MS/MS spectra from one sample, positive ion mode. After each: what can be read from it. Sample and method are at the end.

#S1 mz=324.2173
57.0708	34
86.0972	20
149.0235	999 C8H5O3+
150.0269	45
205.0864	151
Interpretation: Tentatively 2-O-(3-methylbutyl) 1-O-pentyl benzene-1,2-dicarboxylate, CCCCCOC(=O)c1ccccc1C(=O)OCCC(C)C or a related isomer (C18H26O4, [M+NH4]+). Estimated probability 0.51. Eluted at 4.1 min.

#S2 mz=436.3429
57.0707	78 C4H9+
71.0863	149 C5H11+
113.1329	35
149.0234	999 C8H5O3+
150.0266	53
167.0340	174 C8H7O4+
228.2321	70 C14H30NO+
279.1593	44 C16H23O4+
310.3100	100 C20H40NO+
311.3130	28
Interpretation: Ion C26H46NO4+, likely [M+NH4]+ of C26H42O4; structure open. Estimated probability 0.91. Eluted at 4.2 min.
Chance of each structure for C26H42O4 [M+NH4]+: 0.11 Dinonyl phthalate, CCCCCCCCCOC(=O)c1ccccc1C(=O)OCCCCCCCCC; 0.05 Octyl decyl phthalate, CCCCCCCCCCOC(=O)c1ccccc1C(=O)OCCCCCCCC; 0.04 1-O-heptyl 2-O-undecyl benzene-1,2-dicarboxylate, CCCCCCCCCCCOC(=O)c1ccccc1C(=O)OCCCCCCC; 0.03 bis(2-ethylheptyl) benzene-1,2-dicarboxylate, CCCCCC(CC)COC(=O)c1ccccc1C(=O)OCC(CC)CCCCC; 0.77 not listed

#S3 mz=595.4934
59.0612	999
69.0706	646 C5H9+
74.0971	544
81.0707	876 C6H9+
89.0604	861
95.0861	693 C7H11+
97.1019	499 C7H13+
559.4703	499 C36H63O4+ (2 H2O lost)
577.4841	534 C36H65O5+ (H2O lost)
579.4858	676
Interpretation: Ion formula probably C36H67O6+. Estimated probability 0.88. Eluted at 4.2 min.

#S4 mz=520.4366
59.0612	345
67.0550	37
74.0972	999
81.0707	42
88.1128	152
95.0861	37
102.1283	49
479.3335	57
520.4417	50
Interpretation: Small ions: 88.1128 C5H14N+, 74.0972 C4H12N+, 59.0612 C2H7N2+. Formula candidates: C28H54N7O2+ 0.10. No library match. Eluted at 4.2 min.

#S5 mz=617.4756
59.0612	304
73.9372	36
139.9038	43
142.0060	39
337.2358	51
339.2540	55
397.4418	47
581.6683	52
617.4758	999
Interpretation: Ion formula probably C36H66NaO6+. Another ion of the same compound would help confirm this. Eluted at 4.2 min.

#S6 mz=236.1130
57.0343	100 C3H5O+
57.0707	28
90.9772	34
104.0713	107
113.0603	112 C6H9O2+
141.0008	35
159.0652	999 C7H11O4+ (C2H7NO2 lost)
160.0685	32
194.1550	42
219.0477	102
Interpretation: Likely triacetin, CC(=O)OCC(COC(C)=O)OC(C)=O or a close isomer (C9H14O6, [M+NH4]+). Estimated probability 0.84. Eluted at 4.2 min.
Chance of each structure for C9H14O6 [M+NH4]+: 0.42 triacetin, CC(=O)OCC(COC(C)=O)OC(C)=O; 0.04 1,1-diacetyloxypropan-2-yl acetate, CC(=O)OC(C)C(OC(C)=O)OC(C)=O; 0.54 not listed

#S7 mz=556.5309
57.0707	88 C4H9+
59.0612	999
71.0861	89 C5H11+
74.0972	605 C4H12N+
81.0706	97 C6H9+
88.1127	512 C5H14N+
90.9773	99
95.0862	85 C7H11+
111.0447	241 C6H7O2+
161.0807	94 C7H13O4+
Interpretation: Ion formula probably C34H70NO4+. This scan alone may not settle the call. Estimated probability 0.74. Eluted at 4.3 min.

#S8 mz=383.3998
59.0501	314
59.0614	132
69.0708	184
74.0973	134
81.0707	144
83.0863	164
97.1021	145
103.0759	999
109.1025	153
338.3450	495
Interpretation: Losses from the precursor: C2H7N to 338.3450. Small ions: 109.1025 C8H13+, 97.1021 C7H13+, 83.0863 C6H11+, 81.0707 C6H9+, 74.0973 C4H12N+, 69.0708 C5H9+, 59.0614 C2H7N2+, 59.0501 C3H7O+. Formula: undetermined. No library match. Eluted at 4.3 min.

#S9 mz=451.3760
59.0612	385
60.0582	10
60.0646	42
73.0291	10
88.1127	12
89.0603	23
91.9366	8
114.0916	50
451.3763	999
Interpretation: Small ions: 89.0603 C4H9O2+, 59.0612 C2H7N2+. Formula: undetermined. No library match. Eluted at 4.3 min.

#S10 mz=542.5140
57.0708	163 C4H9+
59.0612	999
69.0707	135 C5H9+
71.0864	199 C5H11+
74.0972	111 C4H12N+
83.0862	134 C6H11+
85.1019	125 C6H13+
95.0862	104 C7H11+
181.1595	110 C12H21O+
199.1697	223 C12H23O2+
Interpretation: Ion formula probably C33H68NO4+. The call may need more than this one scan. Estimated probability 0.63. Eluted at 4.4 min.

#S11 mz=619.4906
59.0613	32
337.2350	35 C18H34NaO4+
339.2507	547 C18H36NaO4+
340.2537	71
619.4913	999 C36H68NaO6+ (precursor)
Interpretation: Ion formula probably C36H68NaO6+. Estimated probability 0.61. Eluted at 4.4 min.

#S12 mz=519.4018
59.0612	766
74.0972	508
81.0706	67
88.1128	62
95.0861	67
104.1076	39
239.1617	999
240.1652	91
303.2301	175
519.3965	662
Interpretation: Small ions: 95.0861 C7H11+, 88.1128 C5H14N+, 81.0706 C6H9+, 74.0972 C4H12N+, 59.0612 C2H7N2+. Formula candidates: C27H55N2O7+ 0.12. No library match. Eluted at 4.4 min.

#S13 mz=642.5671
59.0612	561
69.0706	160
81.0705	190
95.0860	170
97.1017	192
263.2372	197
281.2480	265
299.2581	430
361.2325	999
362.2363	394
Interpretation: Small ions: 97.1017 C7H13+, 95.0860 C7H11+, 81.0705 C6H9+, 69.0706 C5H9+, 59.0612 C2H7N2+. Formula: undetermined. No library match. Eluted at 4.4 min.

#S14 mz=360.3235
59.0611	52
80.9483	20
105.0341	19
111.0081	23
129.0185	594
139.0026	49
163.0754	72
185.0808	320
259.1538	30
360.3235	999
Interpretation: Ion formula C22H43NNaO+; adduct and structure open. Another ion of the same compound would help confirm this. Eluted at 4.4 min.

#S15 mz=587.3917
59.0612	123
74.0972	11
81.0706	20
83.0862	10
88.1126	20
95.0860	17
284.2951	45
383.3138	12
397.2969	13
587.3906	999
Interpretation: Ion formula probably C33H56NaO7+. Another ion of the same compound would help confirm this. Eluted at 4.4 min.

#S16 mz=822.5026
164.0067	206 C4H3N3NaO3+
184.0735	104
203.1432	111 C14H19O+
219.1743	999
282.1464	92
325.1523	163 C17H22N2NaO3+
368.1578	234
386.1689	102
586.3247	93 C33H45N3NaO5+
822.5024	813 C48H69N3NaO7+ (precursor)
Interpretation: Ion C48H69N3NaO7+, likely [M+Na]+ of C48H69N3O7; structure open. Estimated probability 0.82. Eluted at 4.4 min.
Chance of each structure for C48H69N3O7 [M+Na]+: 0.07 CC(C)(C)c1cc(Cn2c(=O)n(Cc3cc(C(C)(C)C)c(O)c(C(C)(C)C)c3)c(=O)n(Cc3cc(C(C)(C)C)c(O)c(C(C)(C)CO)c3)c2=O)cc(C(C)(C)C)c1O (in silico); 0.04 CC(C)(C)c1cc(Cn2c(=O)n(Cc3cc(C(C)(C)C)c(O)c(C(C)(C)C)c3)c(=O)n(C(O)c3cc(C(C)(C)C)c(O)c(C(C)(C)C)c3)c2=O)cc(C(C)(C)C)c1O (in silico); 0.04 CC(C)(C)c1cc(Cn2c(=O)n(Cc3cc(C(C)(C)C)c(O)c(C(C)(C)C)c3)c(=O)n(Cc3cc(C(C)(C)C)c(O)c(C(C)(C)C)c3O)c2=O)cc(C(C)(C)C)c1O (in silico); 0.85 not listed

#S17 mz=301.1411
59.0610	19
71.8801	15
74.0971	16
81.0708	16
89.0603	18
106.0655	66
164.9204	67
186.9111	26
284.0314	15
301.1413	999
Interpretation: Small ions: 106.0655 C7H8N+, 89.0603 C4H9O2+, 81.0708 C6H9+, 74.0971 C4H12N+, 59.0610 C2H7N2+. Formula: undetermined. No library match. Eluted at 4.5 min.

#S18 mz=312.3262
57.0707	65 C4H9+
59.0611	15
60.0452	183 C2H6NO+
69.0707	12 C5H9+
71.0862	46 C5H11+
103.0760	13
148.0868	11
186.9118	10
230.1413	17
312.3264	999 C20H42NO+ (precursor)
Interpretation: Tentatively N-octadecylacetamide, CCCCCCCCCCCCCCCCCCNC(C)=O or a related isomer (C20H41NO, [M+H]+). Estimated probability 0.66. Eluted at 4.5 min.
Chance of each structure for C20H41NO [M+H]+: 0.66 N-octadecylacetamide, CCCCCCCCCCCCCCCCCCNC(C)=O; 0.34 not listed

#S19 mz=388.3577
57.0708	89 C4H9+
59.0611	27
71.0863	26
81.0704	23
85.1017	25
89.0602	21
105.0703	999 C8H9+
106.0733	47
122.0967	509 C8H12N+
388.3573	728 C26H46NO+ (precursor)
Interpretation: Tentatively N-(2-phenylethyl)octadecanamide, CCCCCCCCCCCCCCCCCC(=O)NCCc1ccccc1 or a related isomer (C26H45NO, [M+H]+). The candidate was generated in silico. Estimated probability 0.68. Eluted at 4.5 min.
Chance of each structure for C26H45NO [M+H]+: 0.68 N-(2-phenylethyl)octadecanamide, CCCCCCCCCCCCCCCCCC(=O)NCCc1ccccc1 (in silico); 0.32 not listed

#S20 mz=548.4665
59.0612	287
60.0817	36
73.0294	29
74.0971	239 C4H12N+
88.1127	621 C5H14N+
95.0866	31
102.1283	977 C6H16N+
135.1172	28
363.1078	26
548.4648	999 C32H63NNaO4+ (precursor)
Interpretation: Ion C32H63NNaO4+, likely [M+Na]+ of C32H63NO4; structure open. Another ion of the same compound would help confirm this. Estimated probability 0.70. Eluted at 4.5 min.

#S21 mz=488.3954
57.0707	534 C4H9+
59.0612	49
67.0550	73 C5H7+
74.0969	56
109.1016	114 C8H13+
127.1119	420 C8H15O+
327.2530	999 C19H35O4+
328.2558	113
Interpretation: Ion formula probably C27H54NO6+. Eluted at 4.6 min.

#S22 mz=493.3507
57.0707	231 C4H9+
67.0550	32 C5H7+
102.1282	50
109.1016	62 C8H13+
127.1119	229 C8H15O+
327.2529	220
328.2560	27
349.2346	137 C19H34NaO4+
350.2384	19
493.3502	999 C27H50NaO6+ (precursor)
Interpretation: Ion formula probably C27H50NaO6+. Eluted at 4.6 min.

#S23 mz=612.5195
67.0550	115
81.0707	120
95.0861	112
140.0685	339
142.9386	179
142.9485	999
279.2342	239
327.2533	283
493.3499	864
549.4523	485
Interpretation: Ion formula probably C36H70NO6+. Some main peaks are unassigned, so the spectrum may be mixed. Eluted at 4.6 min.

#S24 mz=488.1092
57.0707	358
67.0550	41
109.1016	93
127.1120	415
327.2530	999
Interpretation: Small ions: 109.1016 C8H13+, 57.0707 C4H9+. Formula: undetermined. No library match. Eluted at 4.6 min.

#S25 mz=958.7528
67.0550	36
109.1016	70 C8H13+
127.1119	301 C8H15O+
327.2528	999 C19H35O4+
328.2562	105
488.3948	78 C27H54NO6+
Interpretation: Ion formula probably C54H104NO12+. Eluted at 4.6 min.

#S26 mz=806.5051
152.0067	661 C3H3N3NaO3+
203.1431	131 C14H19O+
219.1743	999
220.1776	202
221.1808	68
241.1561	242
370.1737	425 C18H25N3NaO4+
371.1758	41
588.3414	122
806.5075	952 C48H69N3NaO6+ (precursor)
Interpretation: [M+Na]+ of C48H69N3O6; best candidate, uncertain: Irganox 3114, CC(C)(C)c1cc(Cn2c(=O)n(Cc3cc(C(C)(C)C)c(O)c(C(C)(C)C)c3)c(=O)n(Cc3cc(C(C)(C)C)c(O)c(C(C)(C)C)c3)c2=O)cc(C(C)(C)C)c1O. Estimated probability 0.69. Eluted at 4.6 min.
Chance of each structure for C48H69N3O6 [M+Na]+: 0.69 Irganox 3114, CC(C)(C)c1cc(Cn2c(=O)n(Cc3cc(C(C)(C)C)c(O)c(C(C)(C)C)c3)c(=O)n(Cc3cc(C(C)(C)C)c(O)c(C(C)(C)C)c3)c2=O)cc(C(C)(C)C)c1O; 0.31 not listed

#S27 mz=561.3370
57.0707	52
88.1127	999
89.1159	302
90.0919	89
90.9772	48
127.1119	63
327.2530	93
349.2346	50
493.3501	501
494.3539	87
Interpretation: Small ions: 90.0919 C4H12NO+, 88.1127 C5H14N+, 57.0707 C4H9+. Formula: undetermined. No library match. Eluted at 4.6 min.

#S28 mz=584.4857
72.0815	270
81.0706	354 C6H9+
95.0861	332 C7H11+
111.0445	644 C6H7O2+
114.0917	999
115.0758	294 C6H11O2+
115.1233	380
129.0549	298 C6H9O3+
143.0705	344 C7H11O3+
549.4519	747 C34H61O5+ (H2O + NH3 lost)
Interpretation: Ion formula C34H66NO6+; adduct and structure open. This scan alone may not settle the call. Estimated probability 0.90. Eluted at 4.6 min.

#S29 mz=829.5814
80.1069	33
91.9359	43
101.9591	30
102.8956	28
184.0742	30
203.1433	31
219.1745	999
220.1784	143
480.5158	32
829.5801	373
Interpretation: Ion formula probably C45H83NO10P+. What was isolated is the M+1 isotope of that ion. Estimated probability 0.54. Eluted at 4.6 min.

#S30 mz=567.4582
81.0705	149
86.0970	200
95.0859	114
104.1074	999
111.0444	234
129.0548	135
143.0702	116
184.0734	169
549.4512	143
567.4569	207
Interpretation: Ion formula probably C30H65NO6P+. What was isolated is the M+1 isotope of that ion. Estimated probability 0.66. Eluted at 4.6 min.

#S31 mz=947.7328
97.0841	51
109.1016	107 C8H13+
127.1122	494 C8H15O+
327.2532	592
328.2566	80
333.2616	392 C25H33+
477.3771	999
478.3797	192
521.7704	54
877.1834	50
Interpretation: Ion formula probably C58H100NaO8+. Another ion of the same compound would help confirm this. Estimated probability 0.53. Eluted at 4.7 min.

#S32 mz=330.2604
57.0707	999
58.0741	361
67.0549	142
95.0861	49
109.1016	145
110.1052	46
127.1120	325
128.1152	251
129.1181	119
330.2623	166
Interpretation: Small ions: 109.1016 C8H13+, 67.0549 C5H7+, 57.0707 C4H9+. Formula: undetermined. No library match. Eluted at 4.7 min.

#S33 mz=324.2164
57.0707	40
149.0235	999 C8H5O3+
150.0268	57
205.0854	142
279.1599	41 C16H23O4+ (C2H7N lost)
Interpretation: Tentatively 2-O-(3-methylbutyl) 1-O-pentyl benzene-1,2-dicarboxylate, CCCCCOC(=O)c1ccccc1C(=O)OCCC(C)C or a related isomer (C18H26O4, [M+NH4]+). Estimated probability 0.51. Eluted at 4.7 min.

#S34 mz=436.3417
57.0707	75 C4H9+
71.0863	192 C5H11+
113.1326	28
149.0234	999 C8H5O3+
150.0266	59
167.0339	167 C8H7O4+
279.1591	56 C16H23O4+
391.2845	21
Interpretation: Ion C26H46NO4+, likely [M+NH4]+ of C26H42O4; structure open. Likely class: Benzene and substituted derivatives. Estimated probability 0.93. Eluted at 4.8 min.
Chance of each structure for C26H42O4 [M+NH4]+: 0.11 Dinonyl phthalate, CCCCCCCCCOC(=O)c1ccccc1C(=O)OCCCCCCCCC; 0.05 Octyl decyl phthalate, CCCCCCCCCCOC(=O)c1ccccc1C(=O)OCCCCCCCC; 0.04 1-O-heptyl 2-O-undecyl benzene-1,2-dicarboxylate, CCCCCCCCCCCOC(=O)c1ccccc1C(=O)OCCCCCCC; 0.03 bis(2-ethylheptyl) benzene-1,2-dicarboxylate, CCCCCC(CC)COC(=O)c1ccccc1C(=O)OCC(CC)CCCCC; 0.77 not listed

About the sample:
Organism or sample type: Homo sapiens
Extract: chloroform/methanol (2:1)
Material: plasma
Dataset: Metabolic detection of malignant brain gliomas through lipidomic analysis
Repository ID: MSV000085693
